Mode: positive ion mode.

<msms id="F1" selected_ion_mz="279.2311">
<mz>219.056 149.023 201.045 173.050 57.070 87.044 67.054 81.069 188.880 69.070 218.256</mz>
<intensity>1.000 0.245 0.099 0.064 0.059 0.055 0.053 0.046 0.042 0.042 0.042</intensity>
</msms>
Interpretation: The ion is C18H31O2+. Another ion of the same compound would help confirm this. The spectrum may be mixed. tR 8.8 min. CE 35.

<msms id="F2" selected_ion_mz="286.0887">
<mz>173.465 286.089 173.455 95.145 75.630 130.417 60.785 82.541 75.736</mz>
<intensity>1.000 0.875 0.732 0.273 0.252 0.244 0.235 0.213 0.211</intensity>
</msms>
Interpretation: Tentative composition C10H17NNaO7+. Another ion of the same compound would help confirm this. Some main peaks are unassigned, so the spectrum may be mixed. tR 8.7 min. CE 35.

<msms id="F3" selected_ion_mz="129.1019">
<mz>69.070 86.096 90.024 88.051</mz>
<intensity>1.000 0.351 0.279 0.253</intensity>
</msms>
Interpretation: Likely formula C6H12N2O ([M+H]+, ion C6H13N2O+). (p = 0.72). tR 8.8 min. CE 35.
Annotated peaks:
- 86.096: C5H12N+ (HNCO lost)
- 69.070: C5H9+ (CH4N2O lost)
Structure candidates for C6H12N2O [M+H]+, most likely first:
- pent-4-enylurea, C=CCCCNC(N)=O 0.08
- 4-ethyl-5-methyl-4,5-dihydro-1,3-oxazol-2-amine, CCC1N=C(N)OC1C 0.06
- not listed 0.86

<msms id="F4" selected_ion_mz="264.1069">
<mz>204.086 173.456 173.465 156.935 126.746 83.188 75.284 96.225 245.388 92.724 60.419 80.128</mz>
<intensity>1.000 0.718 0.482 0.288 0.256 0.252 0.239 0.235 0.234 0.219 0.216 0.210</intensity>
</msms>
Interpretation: The ion is C10H18NO7+. This scan alone may not settle the call. Some main peaks are unassigned, so the spectrum may be mixed. tR 8.7 min. CE 35.

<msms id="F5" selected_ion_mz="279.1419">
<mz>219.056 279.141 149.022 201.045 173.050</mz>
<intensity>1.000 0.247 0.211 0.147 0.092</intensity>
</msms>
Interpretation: The ion is C11H20N4NaO3+. Another ion of the same compound would help confirm this. The spectrum may be mixed. tR 8.9 min. CE 35.

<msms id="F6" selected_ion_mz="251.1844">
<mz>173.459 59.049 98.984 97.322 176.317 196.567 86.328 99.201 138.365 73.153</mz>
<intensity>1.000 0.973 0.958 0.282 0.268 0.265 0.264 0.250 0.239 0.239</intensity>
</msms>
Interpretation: The ion is C12H27O5+. This scan alone may not settle the call. Some main peaks are unassigned, so the spectrum may be mixed. The spectrum may be mixed. tR 8.9 min. CE 35.

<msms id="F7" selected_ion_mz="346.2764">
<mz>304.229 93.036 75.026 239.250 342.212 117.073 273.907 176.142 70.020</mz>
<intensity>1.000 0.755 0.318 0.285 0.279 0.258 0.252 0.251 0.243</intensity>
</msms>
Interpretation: Tentative composition C19H40NO2S+. This scan alone may not settle the call. (p = 0.70). tR 8.8 min. CE 35.
Annotated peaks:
- 304.229: C16H34NO2S+ (C3H6 lost)
- 176.142: C12H18N+
- 117.073: C6H13S+
- 93.036: C3H9OS+
- 75.026: C3H7S+

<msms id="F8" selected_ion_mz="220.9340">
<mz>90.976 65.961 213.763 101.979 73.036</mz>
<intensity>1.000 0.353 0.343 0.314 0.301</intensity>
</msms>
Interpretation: Likely inorganic or metal-containing ion. (p = 0.65). tR 8.8 min. CE 35.

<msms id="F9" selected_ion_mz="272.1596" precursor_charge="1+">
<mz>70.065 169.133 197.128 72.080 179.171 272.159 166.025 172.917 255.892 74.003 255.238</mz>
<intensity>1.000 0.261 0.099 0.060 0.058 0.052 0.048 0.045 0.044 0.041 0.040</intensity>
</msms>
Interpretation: Likely Pro-Val-Gly, CC(C)C(NC(=O)C1CCCN1)C(=O)NCC(=O)O or a close isomer (C12H21N3O4, [M+H]+). (p = 0.79). tR 8.9 min. CE 35.
Annotated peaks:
- 272.159: C12H22N3O4+ precursor
- 197.128: C10H17N2O2+ (C2H5NO2 lost)
- 169.133: C9H17N2O+
- 72.080: C4H10N+
- 70.065: C4H8N+
Structure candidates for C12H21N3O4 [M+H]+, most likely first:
- Pro-Val-Gly, CC(C)C(NC(=O)C1CCCN1)C(=O)NCC(=O)O 0.79
- not listed 0.21

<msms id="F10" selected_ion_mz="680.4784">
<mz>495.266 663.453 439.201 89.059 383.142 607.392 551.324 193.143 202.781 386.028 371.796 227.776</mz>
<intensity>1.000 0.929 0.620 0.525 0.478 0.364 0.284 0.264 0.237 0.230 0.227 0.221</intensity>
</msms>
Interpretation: Likely formula C42H63O4P ([M+NH4]+, ion C42H67NO4P+). tR 8.8 min. CE 35.

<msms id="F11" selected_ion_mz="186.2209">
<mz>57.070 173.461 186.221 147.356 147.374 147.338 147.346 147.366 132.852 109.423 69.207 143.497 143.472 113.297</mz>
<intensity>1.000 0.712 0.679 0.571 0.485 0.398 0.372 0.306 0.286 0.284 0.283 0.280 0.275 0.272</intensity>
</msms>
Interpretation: The ion is C12H28N+. This scan alone may not settle the call. Some main peaks are unassigned, so the spectrum may be mixed. tR 8.9 min. CE 35.

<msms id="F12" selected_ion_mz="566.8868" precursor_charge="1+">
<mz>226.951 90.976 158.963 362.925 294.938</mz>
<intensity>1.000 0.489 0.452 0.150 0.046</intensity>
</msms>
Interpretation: Likely inorganic or metal-containing ion. (p = 0.80). tR 9.0 min. CE 35.

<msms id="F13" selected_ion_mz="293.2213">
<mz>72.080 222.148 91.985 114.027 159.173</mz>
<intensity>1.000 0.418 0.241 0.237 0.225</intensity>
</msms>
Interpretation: Tentative composition C17H29N2O2+. (p = 0.90). tR 8.9 min. CE 35.
Annotated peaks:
- 222.148: C13H20NO2+ (C4H9N lost)
- 159.173: C10H23O+
- 72.080: C4H10N+

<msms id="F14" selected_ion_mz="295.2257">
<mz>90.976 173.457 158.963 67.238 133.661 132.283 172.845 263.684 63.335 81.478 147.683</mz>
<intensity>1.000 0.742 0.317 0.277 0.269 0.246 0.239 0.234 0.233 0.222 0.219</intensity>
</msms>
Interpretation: Tentative composition C18H31O3+. Some main peaks are unassigned, so the spectrum may be mixed. tR 8.8 min. CE 35.

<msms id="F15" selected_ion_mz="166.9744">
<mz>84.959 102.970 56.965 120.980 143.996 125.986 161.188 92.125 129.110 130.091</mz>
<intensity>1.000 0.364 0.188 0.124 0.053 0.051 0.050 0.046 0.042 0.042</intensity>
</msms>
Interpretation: Likely inorganic or metal-containing ion. (p = 0.80) The spectrum may be mixed. tR 8.8 min. CE 35.

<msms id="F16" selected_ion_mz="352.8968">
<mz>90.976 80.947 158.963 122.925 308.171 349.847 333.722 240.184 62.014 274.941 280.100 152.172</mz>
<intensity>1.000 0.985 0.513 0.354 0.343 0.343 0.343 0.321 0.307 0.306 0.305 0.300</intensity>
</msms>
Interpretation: Likely inorganic or metal-containing ion. (p = 0.65). tR 8.9 min. CE 35.

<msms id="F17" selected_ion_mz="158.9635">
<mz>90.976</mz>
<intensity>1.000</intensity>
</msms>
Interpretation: Likely inorganic or metal-containing ion. (p = 0.65). tR 9.0 min. CE 35.

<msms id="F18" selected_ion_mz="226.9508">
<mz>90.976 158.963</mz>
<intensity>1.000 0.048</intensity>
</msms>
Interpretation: Likely salt cluster ion: C3H3O6Na4+. (p = 0.97). tR 9.0 min. CE 35.

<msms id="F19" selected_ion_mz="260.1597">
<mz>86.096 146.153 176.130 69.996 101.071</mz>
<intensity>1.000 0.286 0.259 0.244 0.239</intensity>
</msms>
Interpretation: Tentative composition C11H22N3O4+. This scan alone may not settle the call. (p = 0.82). tR 8.8 min. CE 35.
Annotated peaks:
- 146.153: C8H20NO+
- 101.071: C4H9N2O+
- 86.096: C5H12N+

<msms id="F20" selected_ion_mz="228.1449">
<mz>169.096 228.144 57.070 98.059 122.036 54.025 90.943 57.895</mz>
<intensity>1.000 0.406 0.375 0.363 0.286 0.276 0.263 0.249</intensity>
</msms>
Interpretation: Likely formula C9H17N5O2 ([M+H]+, ion C9H18N5O2+). This scan alone may not settle the call. (p = 0.93) The spectrum may be mixed. tR 8.9 min. CE 35.
Annotated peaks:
- 228.144: C9H18N5O2+ precursor
- 169.096: C8H13N2O2+ (CH5N3 lost)
- 98.059: C5H8NO+
- 57.070: C4H9+
Structure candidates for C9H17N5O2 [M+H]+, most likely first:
- CC1NC(=O)C(CCCNC(=N)N)NC1=O (in silico) 0.14
- not listed 0.86

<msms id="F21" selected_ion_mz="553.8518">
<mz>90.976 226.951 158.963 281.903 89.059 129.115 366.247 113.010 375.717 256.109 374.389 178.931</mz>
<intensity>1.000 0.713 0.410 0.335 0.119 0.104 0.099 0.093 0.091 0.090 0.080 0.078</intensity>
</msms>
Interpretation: Likely inorganic or metal-containing ion. (p = 0.80). tR 8.9 min. CE 35.

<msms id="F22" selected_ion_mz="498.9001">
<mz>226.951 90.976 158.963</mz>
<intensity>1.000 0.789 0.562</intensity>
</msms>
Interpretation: Likely salt cluster ion: C7H3O10F6Na6+. (p = 0.96). tR 8.9 min. CE 35.

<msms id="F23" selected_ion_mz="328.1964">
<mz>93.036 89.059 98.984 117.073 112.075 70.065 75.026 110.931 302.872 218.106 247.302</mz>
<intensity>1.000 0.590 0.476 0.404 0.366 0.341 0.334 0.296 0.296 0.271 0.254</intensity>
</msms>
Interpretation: Tentative composition C14H26N5O4+. This scan alone may not settle the call. Some main peaks are unassigned, so the spectrum may be mixed. The spectrum may be mixed. tR 8.7 min. CE 35.

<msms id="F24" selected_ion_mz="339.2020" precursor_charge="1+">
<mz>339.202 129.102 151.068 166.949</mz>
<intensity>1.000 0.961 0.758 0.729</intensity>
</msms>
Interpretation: The ion is C16H27N4O4+. This scan alone may not settle the call. tR 8.8 min. CE 35.

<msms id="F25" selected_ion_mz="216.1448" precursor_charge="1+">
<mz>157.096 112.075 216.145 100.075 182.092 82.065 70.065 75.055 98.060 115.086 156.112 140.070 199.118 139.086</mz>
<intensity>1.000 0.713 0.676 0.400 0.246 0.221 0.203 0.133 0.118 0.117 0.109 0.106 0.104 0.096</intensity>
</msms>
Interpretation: [M+H]+ of C8H17N5O2, probably NC(=O)CNC(=O)CCCCN=C(N)N. (p = 0.71). tR 8.9 min. CE 35.
Annotated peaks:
- 216.145: C8H18N5O2+ precursor
- 199.118: C8H15N4O2+ (NH3 lost)
- 157.096: C7H13N2O2+ (*CCCCC(=O)NCC(N)=O)
- 156.112: C7H14N3O+ (CH4N2O lost)
- 139.086: C7H11N2O+ (CH7N3O lost)
- 115.086: C5H11N2O+
- 112.075: C6H10NO+
- 100.075: C5H10NO+
- 98.060: C5H8NO+
- 82.065: C5H8N+
- 75.055: C2H7N2O+
- 70.065: C4H8N+
Structure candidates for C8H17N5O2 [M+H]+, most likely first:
- NC(=O)CNC(=O)CCCCN=C(N)N 0.71
- NCC(=O)NC(C=O)CCCN=C(N)N 0.05
- not listed 0.24

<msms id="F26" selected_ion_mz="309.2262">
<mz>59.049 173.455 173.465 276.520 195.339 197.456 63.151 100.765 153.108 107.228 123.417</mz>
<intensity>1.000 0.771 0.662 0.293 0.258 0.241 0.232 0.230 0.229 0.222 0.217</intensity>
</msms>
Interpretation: Tentative composition C15H33O6+. This scan alone may not settle the call. Some main peaks are unassigned, so the spectrum may be mixed. tR 8.8 min. CE 35.

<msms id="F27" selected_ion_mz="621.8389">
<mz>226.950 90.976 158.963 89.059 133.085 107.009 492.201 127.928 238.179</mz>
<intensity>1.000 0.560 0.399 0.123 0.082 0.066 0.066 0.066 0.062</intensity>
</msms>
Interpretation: Likely inorganic or metal-containing ion. (p = 0.80). tR 8.9 min. CE 35.

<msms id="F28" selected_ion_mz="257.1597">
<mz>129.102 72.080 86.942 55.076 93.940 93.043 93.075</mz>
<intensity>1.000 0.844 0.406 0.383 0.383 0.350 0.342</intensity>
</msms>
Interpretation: The ion is C11H21N4O3+. This scan alone may not settle the call. tR 8.9 min. CE 35.

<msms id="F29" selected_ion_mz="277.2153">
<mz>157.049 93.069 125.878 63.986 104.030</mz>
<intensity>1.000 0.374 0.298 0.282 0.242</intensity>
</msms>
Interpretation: Tentative composition C18H29O2+. Some main peaks are unassigned, so the spectrum may be mixed. The spectrum may be mixed. tR 8.9 min. CE 35.

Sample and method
Organism or sample type: Homo sapiens
Instrument: Obitrap ID-X Tribrid
Study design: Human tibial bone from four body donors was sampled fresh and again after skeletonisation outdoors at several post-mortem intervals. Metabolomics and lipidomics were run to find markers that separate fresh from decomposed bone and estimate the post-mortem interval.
Method: HILIC, positive ESI, metabolomics
Decomposition stage: Skeletonised
Material: tibial bone
Time: 872 days post-mortem
Clinical group: deceased body donor
Dataset: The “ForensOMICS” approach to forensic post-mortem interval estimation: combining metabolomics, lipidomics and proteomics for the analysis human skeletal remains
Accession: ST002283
